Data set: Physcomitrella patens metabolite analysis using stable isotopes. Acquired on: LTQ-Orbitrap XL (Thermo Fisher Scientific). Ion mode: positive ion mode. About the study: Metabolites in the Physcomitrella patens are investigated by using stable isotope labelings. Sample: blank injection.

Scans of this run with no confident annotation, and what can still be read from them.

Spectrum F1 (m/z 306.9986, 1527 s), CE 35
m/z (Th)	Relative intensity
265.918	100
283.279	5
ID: Reads as inorganic or metal-containing ion.

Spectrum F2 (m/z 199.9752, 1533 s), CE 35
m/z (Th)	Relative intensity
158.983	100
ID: Reads as inorganic or metal-containing ion. The spectrum may be mixed.

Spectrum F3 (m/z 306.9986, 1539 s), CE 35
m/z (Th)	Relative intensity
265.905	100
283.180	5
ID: Reads as inorganic or metal-containing ion.

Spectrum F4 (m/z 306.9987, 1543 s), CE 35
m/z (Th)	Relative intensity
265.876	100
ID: Reads as inorganic or metal-containing ion.

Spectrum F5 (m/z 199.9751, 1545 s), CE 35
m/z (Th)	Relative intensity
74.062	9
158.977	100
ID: Reads as inorganic or metal-containing ion. The spectrum may be mixed.

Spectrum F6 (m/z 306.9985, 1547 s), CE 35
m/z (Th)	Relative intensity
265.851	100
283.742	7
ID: Reads as inorganic or metal-containing ion.

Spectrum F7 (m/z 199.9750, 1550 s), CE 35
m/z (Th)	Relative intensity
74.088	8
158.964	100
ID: Reads as inorganic or metal-containing ion. The spectrum may be mixed.

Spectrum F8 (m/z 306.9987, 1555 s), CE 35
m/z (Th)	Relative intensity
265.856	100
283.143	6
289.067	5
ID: Reads as inorganic or metal-containing ion.

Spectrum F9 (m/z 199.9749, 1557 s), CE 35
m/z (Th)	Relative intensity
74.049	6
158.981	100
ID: Reads as inorganic or metal-containing ion. The spectrum may be mixed.

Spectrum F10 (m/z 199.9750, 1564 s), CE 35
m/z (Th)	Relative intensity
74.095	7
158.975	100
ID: Reads as inorganic or metal-containing ion. The spectrum may be mixed.

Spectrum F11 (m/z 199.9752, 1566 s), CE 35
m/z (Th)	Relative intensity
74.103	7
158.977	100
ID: Reads as inorganic or metal-containing ion. The spectrum may be mixed.

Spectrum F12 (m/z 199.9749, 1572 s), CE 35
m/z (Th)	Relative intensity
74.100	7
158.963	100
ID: Reads as inorganic or metal-containing ion. The spectrum may be mixed.

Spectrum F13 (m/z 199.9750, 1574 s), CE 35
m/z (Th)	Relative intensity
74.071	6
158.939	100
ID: Reads as inorganic or metal-containing ion. The spectrum may be mixed.

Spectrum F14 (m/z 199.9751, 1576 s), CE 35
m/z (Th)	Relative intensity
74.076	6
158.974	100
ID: Reads as inorganic or metal-containing ion. The spectrum may be mixed.

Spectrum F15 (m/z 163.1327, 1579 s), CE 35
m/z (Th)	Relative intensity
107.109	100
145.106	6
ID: Tentative composition C8H19O3+. This scan alone may not settle the call. Some main peaks are unassigned, so the spectrum may be mixed.

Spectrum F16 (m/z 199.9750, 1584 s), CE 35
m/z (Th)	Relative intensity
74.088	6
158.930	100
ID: Reads as inorganic or metal-containing ion. The spectrum may be mixed.

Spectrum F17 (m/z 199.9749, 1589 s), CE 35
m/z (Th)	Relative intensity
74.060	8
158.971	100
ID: Reads as inorganic or metal-containing ion. The spectrum may be mixed.

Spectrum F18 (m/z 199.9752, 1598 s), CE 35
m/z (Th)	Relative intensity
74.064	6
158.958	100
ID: Reads as inorganic or metal-containing ion. The spectrum may be mixed.

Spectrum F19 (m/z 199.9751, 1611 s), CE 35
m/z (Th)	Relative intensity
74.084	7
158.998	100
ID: Reads as inorganic or metal-containing ion. This scan alone may not settle the call. The spectrum may be mixed.

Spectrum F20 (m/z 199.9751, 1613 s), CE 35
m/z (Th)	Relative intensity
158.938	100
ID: Reads as inorganic or metal-containing ion. This scan alone may not settle the call. The spectrum may be mixed.

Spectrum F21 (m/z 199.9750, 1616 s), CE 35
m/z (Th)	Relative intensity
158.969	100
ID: Reads as inorganic or metal-containing ion. This scan alone may not settle the call. The spectrum may be mixed.

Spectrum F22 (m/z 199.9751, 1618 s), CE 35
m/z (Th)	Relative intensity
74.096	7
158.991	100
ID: Reads as inorganic or metal-containing ion. This scan alone may not settle the call. The spectrum may be mixed.

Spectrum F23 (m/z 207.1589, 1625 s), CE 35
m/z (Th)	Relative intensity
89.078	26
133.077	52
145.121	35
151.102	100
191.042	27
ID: Tentative composition C10H23O4+. This scan alone may not settle the call. Some main peaks are unassigned, so the spectrum may be mixed.

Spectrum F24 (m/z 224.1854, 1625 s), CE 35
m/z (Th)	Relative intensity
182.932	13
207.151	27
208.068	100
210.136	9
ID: Tentative composition C10H26NO4+. This ion alone may not settle the call. Some main peaks are unassigned, so the spectrum may be mixed. The spectrum may be mixed.

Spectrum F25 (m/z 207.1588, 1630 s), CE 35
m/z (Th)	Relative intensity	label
89.043	25
133.122	53	C7H17O2+ (C3H6O2 lost)
145.169	36
151.097	100	C6H15O4+ (C4H8 lost)
191.045	36
192.063	5
ID: Tentative composition C10H23O4+. This scan alone may not settle the call.
Candidates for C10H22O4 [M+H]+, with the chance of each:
Triethylene glycol monobutyl ether, CCCCOCCOCCOCCO, p=0.07
1-tert-butylperoxy-3-propoxypropan-2-ol, CCCOCC(O)COOC(C)(C)C, p=0.03
something else, p=0.90
